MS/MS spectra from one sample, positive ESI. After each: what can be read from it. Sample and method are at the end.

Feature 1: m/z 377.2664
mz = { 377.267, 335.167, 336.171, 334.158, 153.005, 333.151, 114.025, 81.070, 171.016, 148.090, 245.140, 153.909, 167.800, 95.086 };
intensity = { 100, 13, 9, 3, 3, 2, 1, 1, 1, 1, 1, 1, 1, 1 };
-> Composition C21H38NaO4+; not identified further. This ion alone may not settle the call. tR 431 s.

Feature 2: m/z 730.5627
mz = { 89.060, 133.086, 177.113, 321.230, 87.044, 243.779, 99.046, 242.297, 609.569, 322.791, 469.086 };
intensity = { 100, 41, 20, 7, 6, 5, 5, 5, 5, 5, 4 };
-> Low-mass fragments fit 133.086 C6H13O3+, 89.060 C4H9O2+, 87.044 C4H7O2+. tR 432 s.

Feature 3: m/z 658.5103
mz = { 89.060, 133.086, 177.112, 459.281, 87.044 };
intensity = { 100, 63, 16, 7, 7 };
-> Ion C33H72NO11+, likely [M+NH4]+ of C33H68O11; structure open. Class: Organooxygen compounds. tR 433 s.
Chance of each structure for C33H68O11 [M+NH4]+: C13-Alcohol-10-ethoxylate, CCCCCCCCCCCCCOCCOCCOCCOCCOCCOCCOCCOCCOCCOCCO: 23%; CCCCCCCCCCCC(C)OCCOCCOCCOCCOCCOCCOCCOCCOCCOCCO: 20%; CC(C)CCCCCCCCCCOCCOCCOCCOCCOCCOCCOCCOCCOCCOCCO: 5%; none of these: 52%
Peaks: 87.044 = C4H7O2+; 89.060 = C4H9O2+; 133.086 = C6H13O3+; 177.112 = C8H17O4+; 459.281 = C20H43O11+

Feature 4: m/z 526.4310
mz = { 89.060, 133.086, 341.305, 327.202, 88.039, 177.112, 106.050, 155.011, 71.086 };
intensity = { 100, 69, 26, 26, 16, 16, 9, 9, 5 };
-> Ion C27H60NO8+, likely [M+NH4]+ of C27H56O8; structure open. tR 436 s.
Chance of each structure for C27H56O8 [M+NH4]+: CCCCCCCCCCCCCOCCOCCOCCOCCOCCOCCOCCO: 22%; CCCCCCCCCCCC(C)OCCOCCOCCOCCOCCOCCOCCO (in silico): 6%; CC(C)CCCCCCCCCCOCCOCCOCCOCCOCCOCCOCCO: 4%; none of these: 68%
Peaks: 71.086 = C5H11+; 327.202 = C14H31O8+

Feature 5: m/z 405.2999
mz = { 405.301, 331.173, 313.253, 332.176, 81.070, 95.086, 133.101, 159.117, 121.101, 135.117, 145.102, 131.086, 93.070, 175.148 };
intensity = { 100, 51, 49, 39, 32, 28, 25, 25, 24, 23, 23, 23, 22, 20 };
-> Composition C25H41O4+; not identified further. Class: Glycerolipids. tR 440 s.
Peaks: 81.070 = C6H9+; 93.070 = C7H9+; 95.086 = C7H11+; 121.101 = C9H13+; 131.086 = C10H11+; 133.101 = C10H13+; 135.117 = C10H15+; 145.102 = C11H13+; 159.117 = C12H15+; 175.148 = C13H19+; 313.253 = C22H33O+ (loss of C3H8O3); 405.301 = precursor

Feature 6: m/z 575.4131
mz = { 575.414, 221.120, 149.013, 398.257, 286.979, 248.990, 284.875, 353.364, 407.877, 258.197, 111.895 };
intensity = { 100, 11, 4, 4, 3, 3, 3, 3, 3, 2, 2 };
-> Composition C29H60NaO9+; not identified further. This ion alone may not settle the call. tR 441 s.

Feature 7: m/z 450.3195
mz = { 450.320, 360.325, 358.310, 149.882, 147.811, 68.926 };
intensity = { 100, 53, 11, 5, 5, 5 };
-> Best ion formula, uncertain: C24H45NNaO5+. tR 442 s.
Peaks: 358.310 = C24H40NO+ (loss of H5NaO4); 360.325 = C22H43NNaO+ (loss of C2H2O4); 450.320 = precursor

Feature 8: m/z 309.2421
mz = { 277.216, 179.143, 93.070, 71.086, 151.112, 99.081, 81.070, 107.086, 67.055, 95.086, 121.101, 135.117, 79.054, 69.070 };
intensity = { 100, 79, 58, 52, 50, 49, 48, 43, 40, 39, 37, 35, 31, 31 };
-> A weak lead: FA 18:3;O methyl ester, C19H32O3, [M+H]+. tR 443 s.
Peaks: 67.055 = C5H7+; 69.070 = C5H9+; 71.086 = C5H11+; 79.054 = C6H7+; 81.070 = C6H9+; 93.070 = C7H9+; 95.086 = C7H11+; 99.081 = C6H11O+; 107.086 = C8H11+; 121.101 = C9H13+; 135.117 = C10H15+; 151.112 = C10H15O+; 179.143 = C12H19O+; 277.216 = C18H29O2+ (loss of CH4O)

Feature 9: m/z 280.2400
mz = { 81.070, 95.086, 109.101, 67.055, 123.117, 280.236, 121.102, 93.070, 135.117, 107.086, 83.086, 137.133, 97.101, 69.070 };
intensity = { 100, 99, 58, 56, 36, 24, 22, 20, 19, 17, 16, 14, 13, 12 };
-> Low-mass fragments fit 137.133 C10H17+, 135.117 C10H15+, 123.117 C9H15+, 121.102 C9H13+, 109.101 C8H13+, 107.086 C8H11+, 97.101 C7H13+, 95.086 C7H11+, 93.070 C7H9+, 83.086 C6H11+, 81.070 C6H9+, 69.070 C5H9+, 67.055 C5H7+. tR 444 s.

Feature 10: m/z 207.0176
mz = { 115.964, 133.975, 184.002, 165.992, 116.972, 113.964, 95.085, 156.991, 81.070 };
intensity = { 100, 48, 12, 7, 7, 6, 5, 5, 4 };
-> Reads as inorganic or metal-containing ion. tR 446 s.

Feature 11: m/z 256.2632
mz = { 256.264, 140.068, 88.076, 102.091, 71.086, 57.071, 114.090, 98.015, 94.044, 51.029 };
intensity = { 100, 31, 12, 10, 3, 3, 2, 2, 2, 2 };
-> Ion C16H34NO+, likely [M+H]+ of C16H33NO; structure open. tR 446 s.

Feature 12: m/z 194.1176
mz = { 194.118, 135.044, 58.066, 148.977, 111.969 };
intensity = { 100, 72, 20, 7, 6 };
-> Ion C11H16NO2+, likely [M+H]+ of C11H15NO2; structure open. This scan alone may not settle the call. tR 447 s.
Chance of each structure for C11H15NO2 [M+H]+: 1,3-Benzodioxolylbutanamine, CCC(N)Cc1ccc2c(c1)OCO2: 4%; CNC(C)Cc1cccc(C(=O)O)c1 (in silico): 4%; Butyl 4-aminobenzoate, CCCCOC(=O)c1ccc(N)cc1: 3%; none of these: 89%
Peaks: 58.066 = C3H8N+; 135.044 = C8H7O2+ (loss of C3H9N); 194.118 = precursor

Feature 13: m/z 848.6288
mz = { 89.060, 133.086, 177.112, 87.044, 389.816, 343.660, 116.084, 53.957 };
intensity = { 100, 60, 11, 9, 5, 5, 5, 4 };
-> Ion C42H90NO15+, likely [M+NH4]+ of C42H86O15; structure open. Class: Organooxygen compounds. tR 448 s.
Chance of each structure for C42H86O15 [M+NH4]+: CCCCCCCCCCCCCCOCCOCCOCCOCCOCCOCCOCCOCCOCCOCCOCCOCCOCCOCCO: 47%; none of these: 53%
Peaks: 87.044 = C4H7O2+; 89.060 = C4H9O2+; 133.086 = C6H13O3+; 177.112 = C8H17O4+

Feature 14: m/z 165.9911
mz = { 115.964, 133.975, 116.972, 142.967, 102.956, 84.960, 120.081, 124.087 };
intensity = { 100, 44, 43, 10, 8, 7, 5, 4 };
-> Reads as inorganic or metal-containing ion. tR 449 s.

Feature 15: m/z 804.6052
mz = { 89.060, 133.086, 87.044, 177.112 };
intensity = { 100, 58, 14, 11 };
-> Low-mass fragments fit 133.086 C6H13O3+, 89.060 C4H9O2+, 87.044 C4H7O2+. tR 449 s.

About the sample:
Species: Mus musculus
Instrument: Q Exactive
Sample metadata: extract: methanol-water (1:1); method: reverse phase C18, positive ESI, Q Exactive; material: ileum
Study: ABX 3D Mouse Plates 1-16
